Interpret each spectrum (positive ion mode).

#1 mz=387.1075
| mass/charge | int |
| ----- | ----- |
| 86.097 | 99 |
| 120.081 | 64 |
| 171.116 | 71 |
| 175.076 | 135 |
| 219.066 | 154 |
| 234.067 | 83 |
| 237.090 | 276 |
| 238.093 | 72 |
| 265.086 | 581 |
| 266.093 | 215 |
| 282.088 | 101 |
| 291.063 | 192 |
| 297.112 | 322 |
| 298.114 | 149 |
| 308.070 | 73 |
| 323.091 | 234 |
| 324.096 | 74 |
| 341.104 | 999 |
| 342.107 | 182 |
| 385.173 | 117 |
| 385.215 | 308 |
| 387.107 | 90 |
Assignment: Neutral losses: CH2O2 + H2O to 323.091. Assigned ions: 297.112 C18H17O4+, 265.086 C17H13O3+. Likely formula C20H18O8 ([M+H]+, ion C20H19O8+). RT 177 s.
Chance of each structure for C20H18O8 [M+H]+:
- Terphenolide, COc1cc(-c2ccc(O)cc2)c(OC)c(O)c1C1=CC(=O)OC1CC(=O)O: 10%
- DCA-CC, COc1cc(C2Oc3c(OC)cc(C=CC(=O)O)cc3C2C(=O)O)ccc1O: 7%
- COc1cc(C=C(C(=O)O)C(=Cc2ccc(O)c(OC)c2)C(=O)O)ccc1O: 4%
- something else: 79%

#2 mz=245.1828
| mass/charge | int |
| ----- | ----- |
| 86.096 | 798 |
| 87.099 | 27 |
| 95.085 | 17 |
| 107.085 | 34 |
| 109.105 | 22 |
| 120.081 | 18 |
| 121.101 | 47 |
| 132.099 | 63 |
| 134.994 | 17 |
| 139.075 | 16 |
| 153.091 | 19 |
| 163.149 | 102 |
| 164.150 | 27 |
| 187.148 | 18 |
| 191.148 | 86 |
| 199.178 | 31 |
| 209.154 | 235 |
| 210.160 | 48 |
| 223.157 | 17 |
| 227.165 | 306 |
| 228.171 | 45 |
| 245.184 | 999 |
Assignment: No annotation. RT 179 s.

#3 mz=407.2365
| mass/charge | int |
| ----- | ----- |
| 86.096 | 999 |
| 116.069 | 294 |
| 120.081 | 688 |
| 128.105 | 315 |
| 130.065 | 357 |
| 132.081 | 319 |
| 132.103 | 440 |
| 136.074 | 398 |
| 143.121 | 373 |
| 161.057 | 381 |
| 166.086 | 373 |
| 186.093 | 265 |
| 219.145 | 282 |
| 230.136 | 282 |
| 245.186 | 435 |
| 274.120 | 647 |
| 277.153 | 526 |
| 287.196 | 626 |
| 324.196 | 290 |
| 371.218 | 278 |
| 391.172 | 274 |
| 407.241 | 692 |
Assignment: By mass alone: 132.081 C9H10N+, 130.065 C9H8N+, 120.081 C8H10N+. Commonly read as 130.065 (indole methylene), 120.081 (phenylalanine immonium), though other structures fit. RT 180 s.

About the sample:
Source: Mus musculus
Acquired on: maXis
Extract: ethanol-water (9:1)
Method: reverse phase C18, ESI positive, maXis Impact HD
Time: 2-3 months
Material: feces
Strain: FVB
Antibiotics: none
Treatment: normal chow diet
Data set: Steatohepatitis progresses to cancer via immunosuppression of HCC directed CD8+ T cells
